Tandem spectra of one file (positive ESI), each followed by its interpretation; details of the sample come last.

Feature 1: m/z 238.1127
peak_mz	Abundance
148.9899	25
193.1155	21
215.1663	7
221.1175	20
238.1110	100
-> Tentative composition C11H18NaO4+. What was isolated is the M+1 isotope of that ion. Eluted at 3.8 min.

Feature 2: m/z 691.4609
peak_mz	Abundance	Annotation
89.0576	6
131.0729	8
133.0853	24	C6H13O3+
165.0930	6
175.1040	5
177.1141	14
178.1104	3
219.1166	4	C17H15+
221.1398	10	C10H21O5+
233.1897	26	C16H25O+
237.1363	4
253.1483	5
277.2150	22	C18H29O2+
278.2137	4
283.1710	6	C19H23O2+
309.1884	5	C14H29O7+
321.2435	7	C20H33O3+
327.1990	7	C14H31O8+
371.2256	4	C16H35O9+
409.2871	4
579.3362	7	C28H51O12+
691.4604	100	C36H67O12+ precursor
-> Tentatively Octoxynol-11, CC(C)(C)CC(C)(C)c1ccc(OCCOCCOCCOCCOCCOCCOCCOCCOCCOCCOCCO)cc1 or a related isomer (C36H66O12, [M+H]+). Eluted at 6.1 min.
Candidates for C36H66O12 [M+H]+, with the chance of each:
  Octoxynol-11, CC(C)(C)CC(C)(C)c1ccc(OCCOCCOCCOCCOCCOCCOCCOCCOCCOCCOCCO)cc1, p=0.33
  CCCCCCCCc1ccc(OCCOCCOCCOCCOCCOCCOCCOCCOCCOCCOCCO)cc1, p=0.11
  other, p=0.56

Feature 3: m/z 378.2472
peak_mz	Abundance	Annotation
129.0169	25	C5H5O4+
185.0787	100
186.0826	6
227.1985	7	C14H27O2+
259.1535	78	C13H23O5+
260.1575	7
287.1528	4
361.2220	15	C18H33O7+
362.2240	7
-> The ion is C18H36NO7+. This ion alone may not settle the call. Eluted at 6.4 min.

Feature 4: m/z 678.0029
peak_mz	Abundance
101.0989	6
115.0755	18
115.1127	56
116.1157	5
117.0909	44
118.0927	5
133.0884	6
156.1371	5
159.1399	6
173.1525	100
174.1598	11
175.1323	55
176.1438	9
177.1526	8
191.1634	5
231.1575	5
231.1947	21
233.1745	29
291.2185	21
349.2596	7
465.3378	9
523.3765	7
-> Fragments with one fitting formula: 174.1598 C8H20N3O+, 115.1127 C7H15O+. Eluted at 9.3 min.

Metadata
Organism or sample type: Homo sapiens
Acquired on: maXis
Preparation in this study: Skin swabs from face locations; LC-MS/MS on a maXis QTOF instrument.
Run details: time: day 14, 88 hours after use; material: facial skin swab; treatment: Colgate facial cleanser
Title: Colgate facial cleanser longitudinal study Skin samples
Keywords: Facial cleanser, skin, temporal
